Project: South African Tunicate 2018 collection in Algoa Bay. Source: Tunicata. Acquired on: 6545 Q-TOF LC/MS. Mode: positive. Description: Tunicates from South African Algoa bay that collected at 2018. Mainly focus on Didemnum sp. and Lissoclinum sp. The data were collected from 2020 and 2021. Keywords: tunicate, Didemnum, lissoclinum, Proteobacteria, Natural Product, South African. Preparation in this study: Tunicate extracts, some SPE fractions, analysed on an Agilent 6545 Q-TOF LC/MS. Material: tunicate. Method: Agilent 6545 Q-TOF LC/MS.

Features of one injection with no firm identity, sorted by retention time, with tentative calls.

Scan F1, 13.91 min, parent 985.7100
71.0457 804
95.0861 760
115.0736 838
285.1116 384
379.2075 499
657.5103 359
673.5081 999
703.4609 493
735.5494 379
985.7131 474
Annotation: Tentative composition C55H102O12P+. A better scan would help confirm this.

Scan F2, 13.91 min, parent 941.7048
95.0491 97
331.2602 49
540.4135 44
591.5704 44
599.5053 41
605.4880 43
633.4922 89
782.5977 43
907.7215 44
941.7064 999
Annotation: Small ions: 95.0491 C6H7O+.

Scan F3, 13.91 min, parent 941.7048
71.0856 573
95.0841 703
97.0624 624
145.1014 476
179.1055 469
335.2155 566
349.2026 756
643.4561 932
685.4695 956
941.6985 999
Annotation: Small ions: 145.1014 C11H13+, 71.0856 C5H11+.

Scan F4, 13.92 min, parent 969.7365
95.0850 169 C7H11+
321.2404 135
335.2189 478 C18H32NaO4+
336.2225 202
657.5068 307
658.5111 178 C39H71NaO6+•
671.4860 999
672.4885 771
673.4911 213
969.7345 661 C57H102NaO10+ (precursor)
Annotation: Tentative composition C57H102NaO10+.

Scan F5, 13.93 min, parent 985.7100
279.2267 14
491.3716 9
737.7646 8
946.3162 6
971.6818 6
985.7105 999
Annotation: Tentative composition C55H102O12P+. A better scan would help confirm this.

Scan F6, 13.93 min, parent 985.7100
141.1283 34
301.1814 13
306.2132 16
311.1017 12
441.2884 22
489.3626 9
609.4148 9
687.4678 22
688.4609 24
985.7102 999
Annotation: Tentative composition C55H102O12P+. A better scan would help confirm this.

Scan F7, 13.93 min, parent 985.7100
85.0278 427 C4H5O2+
121.1004 651 C9H13+
249.1096 742
305.2408 470
317.1757 491 C19H25O4+
335.2173 897
353.2303 999 C20H33O5+
459.3075 421 C21H48O8P+
662.3993 776
676.5286 534 C41H72O7+•
Annotation: Probably PI 46:2, C55H103O13P, as [M+H-H2O]+. A better scan would help confirm this. Estimated probability 0.72.

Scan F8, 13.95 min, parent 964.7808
71.0853 655 C5H11+
81.0696 869 C6H9+
83.0847 617 C6H11+
95.0850 999 C7H11+
109.1007 773 C8H13+
137.1321 487 C10H17+
161.1316 435 C12H17+
245.2249 627 C18H29+
277.2172 410 C18H29O2+
355.2853 404 C21H39O4+
Annotation: Tentative composition C57H106NO10+. Estimated probability 0.56.

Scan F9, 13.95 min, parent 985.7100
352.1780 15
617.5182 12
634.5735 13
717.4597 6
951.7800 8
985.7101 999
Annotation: Tentative composition C55H102O12P+. A better scan would help confirm this.

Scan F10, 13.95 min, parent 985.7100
105.0706 18 C8H9+
135.1200 19
189.1282 24 C13H17O+
316.2956 30
546.4852 23
673.4765 10 C37H70O8P+
817.5883 11
828.7361 10
947.0432 20
985.7093 999 C55H102O12P+ (precursor)
Annotation: Tentatively the lipid PI O-46:4 (C55H101O12P, [M+H]+). Estimated probability 0.53.

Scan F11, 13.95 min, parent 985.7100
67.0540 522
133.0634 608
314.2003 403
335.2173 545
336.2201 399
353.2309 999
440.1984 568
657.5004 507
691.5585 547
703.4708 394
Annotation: Tentative composition C55H102O12P+. A better scan would help confirm this.

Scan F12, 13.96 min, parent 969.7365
57.0694 11 C4H9+
69.0690 27 C5H9+
321.2387 18 C18H34NaO3+
335.2180 41 C18H32NaO4+
657.5043 45 C39H70NaO6+
658.5112 13
671.4830 144 C39H68NaO7+
672.4906 40 C39H69NaO7+•
673.4852 24
969.7363 999 C57H102NaO10+ (precursor)
Annotation: Tentative composition C57H102NaO10+.

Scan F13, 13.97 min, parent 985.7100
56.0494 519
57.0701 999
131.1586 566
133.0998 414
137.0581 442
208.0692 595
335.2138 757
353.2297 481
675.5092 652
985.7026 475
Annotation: Small ions: 57.0701 C4H9+, 56.0494 C3H6N+.

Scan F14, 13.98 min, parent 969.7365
57.0702 110 C4H9+
69.0704 86 C5H9+
81.0695 123 C6H9+
335.2191 412 C18H32NaO4+
336.2208 125
657.5065 300
658.5060 134
671.4860 999
672.4875 388
969.7325 425 C57H102NaO10+ (precursor)
Annotation: Tentative composition C57H102NaO10+.

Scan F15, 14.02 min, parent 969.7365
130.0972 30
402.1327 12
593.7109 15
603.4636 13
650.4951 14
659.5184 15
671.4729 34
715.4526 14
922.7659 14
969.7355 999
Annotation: The ion is C57H102NaO10+. A better scan would help confirm this.
